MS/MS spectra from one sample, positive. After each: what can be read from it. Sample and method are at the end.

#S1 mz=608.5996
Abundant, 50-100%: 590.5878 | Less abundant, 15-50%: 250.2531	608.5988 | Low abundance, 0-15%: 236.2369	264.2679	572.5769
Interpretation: A weak lead: Cer 39:1;O2, C39H77NO3, [M+H]+. (p = 0.61). RT = 8.2 min.
Assigned peaks: 236.2369 C16H30N+; 250.2531 C17H32N+; 264.2679 C18H34N+; 572.5769 C39H74NO+ loss of 2 H2O; 590.5878 C39H76NO2+ loss of H2O; 608.5988 precursor

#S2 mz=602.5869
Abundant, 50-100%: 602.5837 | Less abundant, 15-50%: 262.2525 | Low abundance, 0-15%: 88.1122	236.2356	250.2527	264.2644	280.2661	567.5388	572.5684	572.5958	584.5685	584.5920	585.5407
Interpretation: A weak lead: Cer 40:2;O2, C40H77NO3, [M+H-H2O]+. A better scan would help confirm this. (p = 0.66). RT = 8.1 min.
Assigned peaks: 88.1122 C5H14N+; 250.2527 C17H32N+; 262.2525 C18H32N+; 602.5837 precursor

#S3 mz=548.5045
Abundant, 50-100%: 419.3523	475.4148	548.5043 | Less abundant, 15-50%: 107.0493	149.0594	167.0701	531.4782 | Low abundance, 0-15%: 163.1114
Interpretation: [M+NH4]+ of C35H62O3; probably Irganox 1076, CCCCCCCCCCCCCCCCCCOC(=O)CCc1cc(C(C)(C)C)c(O)c(C(C)(C)C)c1 or a near isomer. (p = 0.87). RT = 8.1 min.
Possible structures for C35H62O3 [M+NH4]+ (probability): 39% Irganox 1076, CCCCCCCCCCCCCCCCCCOC(=O)CCc1cc(C(C)(C)C)c(O)c(C(C)(C)C)c1; 3% octadecyl 3-(2,3-ditert-butyl-4-hydroxyphenyl)propanoate, CCCCCCCCCCCCCCCCCCOC(=O)CCc1ccc(O)c(C(C)(C)C)c1C(C)(C)C; 58% other
Assigned peaks: 107.0493 C7H7O+; 149.0594 C9H9O2+; 163.1114 C11H15O+; 167.0701 C9H11O3+; 419.3523 C27H47O3+ loss of C8H19N; 475.4148 C31H55O3+ loss of C4H11N; 531.4782 C35H63O3+ loss of NH3; 548.5043 precursor

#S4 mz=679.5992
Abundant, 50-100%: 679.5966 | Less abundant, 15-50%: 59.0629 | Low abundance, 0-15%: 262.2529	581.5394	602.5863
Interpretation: Tentative composition C41H79N2O5+. This ion alone may not settle the call. RT = 8.1 min

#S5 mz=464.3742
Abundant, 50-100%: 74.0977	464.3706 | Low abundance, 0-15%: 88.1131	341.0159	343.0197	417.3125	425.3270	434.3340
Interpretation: Tentative composition C28H50NO4+. A better scan would help confirm this. RT = 8.3 min

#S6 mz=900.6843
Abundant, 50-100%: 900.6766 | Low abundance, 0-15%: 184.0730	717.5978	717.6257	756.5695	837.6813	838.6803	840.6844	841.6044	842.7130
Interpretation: Likely formula C52H96NO7P ([M+Na]+, ion C52H96NNaO7P+). A better scan would help confirm this. (p = 0.90). RT = 8.1 min.
Assigned peaks: 756.5695 C44H80NNaO5P+ loss of C8H16O2; 838.6803 C51H94NNaO4P+ loss of CH2O3; 841.6044 C49H87NaO7P+ loss of C3H9N; 900.6766 precursor

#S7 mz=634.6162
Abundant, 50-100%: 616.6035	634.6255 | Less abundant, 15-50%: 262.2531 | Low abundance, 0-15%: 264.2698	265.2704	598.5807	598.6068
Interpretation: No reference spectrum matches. Tentative formulas, best first: C41H80NO3+, score 0.89. If right, neutral C41H79NO3, [M+H]+. If C41H80NO3+: assigned ions: 616.6035 C41H78NO2+, 264.2698 C18H34N+, 262.2531 C18H32N+. Neutral losses: H2O to 616.6035. RT = 8.3 min

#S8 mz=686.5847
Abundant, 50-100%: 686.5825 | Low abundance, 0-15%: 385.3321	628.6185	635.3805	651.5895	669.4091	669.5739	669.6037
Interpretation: Composition C42H81KNO3+; not identified further. This ion alone may not settle the call. RT = 8.5 min

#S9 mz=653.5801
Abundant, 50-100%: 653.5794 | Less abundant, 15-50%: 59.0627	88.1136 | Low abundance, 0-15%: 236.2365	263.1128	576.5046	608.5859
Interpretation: Tentative composition C39H77N2O5+. A better scan would help confirm this. RT = 8.0 min

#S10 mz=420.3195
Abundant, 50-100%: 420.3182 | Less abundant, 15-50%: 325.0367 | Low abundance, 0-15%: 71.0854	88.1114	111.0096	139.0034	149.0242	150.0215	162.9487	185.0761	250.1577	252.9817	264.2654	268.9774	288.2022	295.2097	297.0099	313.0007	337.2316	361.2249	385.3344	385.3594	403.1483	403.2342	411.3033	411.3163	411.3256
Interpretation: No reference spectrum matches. No formula scored well. Fragments with one fitting formula: 88.1114 C5H14N+, 71.0854 C5H11+. RT = 8.0 min

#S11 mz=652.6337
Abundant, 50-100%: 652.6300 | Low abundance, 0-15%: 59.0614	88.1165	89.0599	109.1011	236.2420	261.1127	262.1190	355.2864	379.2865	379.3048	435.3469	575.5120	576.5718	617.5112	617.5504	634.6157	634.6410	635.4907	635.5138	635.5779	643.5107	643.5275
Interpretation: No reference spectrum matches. No formula scored well. Fragments with one fitting formula: 109.1011 C8H13+, 89.0599 C4H9O2+. RT = 8.0 min

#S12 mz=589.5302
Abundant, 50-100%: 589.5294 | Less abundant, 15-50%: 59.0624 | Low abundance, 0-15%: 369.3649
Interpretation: Composition C37H69N2O3+; not identified further. This ion alone may not settle the call. RT = 8.2 min

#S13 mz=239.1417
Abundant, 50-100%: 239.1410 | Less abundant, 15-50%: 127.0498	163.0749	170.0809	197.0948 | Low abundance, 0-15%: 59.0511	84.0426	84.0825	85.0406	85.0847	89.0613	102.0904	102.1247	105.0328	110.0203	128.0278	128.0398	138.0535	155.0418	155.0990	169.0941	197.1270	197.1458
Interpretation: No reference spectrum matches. No formula scored well. Neutral losses: C3H6 to 197.0948. Fragments with one fitting formula: 85.0406 C3H5N2O+. RT = 8.1 min

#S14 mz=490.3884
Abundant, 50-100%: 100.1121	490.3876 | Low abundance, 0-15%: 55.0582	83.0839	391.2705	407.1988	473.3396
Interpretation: Composition C30H52NO4+; not identified further. A better scan would help confirm this. (p = 0.92). RT = 8.0 min.
Assigned peaks: 100.1121 C6H14N+; 490.3876 precursor

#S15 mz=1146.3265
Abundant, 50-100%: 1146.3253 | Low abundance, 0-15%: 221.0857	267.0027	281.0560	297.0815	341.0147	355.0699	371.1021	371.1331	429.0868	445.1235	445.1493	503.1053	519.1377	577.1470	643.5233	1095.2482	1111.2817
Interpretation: Likely siloxane background ion. (p = 0.95). RT = 8.0 min

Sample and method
Sample origin: Homo sapiens
Run details: clinical group: scleroderma, high risk, borderline pulmonary pressures; treatment: rest; material: plasma; method: reversed-phase LC-MS, positive mode, QTOF
Study: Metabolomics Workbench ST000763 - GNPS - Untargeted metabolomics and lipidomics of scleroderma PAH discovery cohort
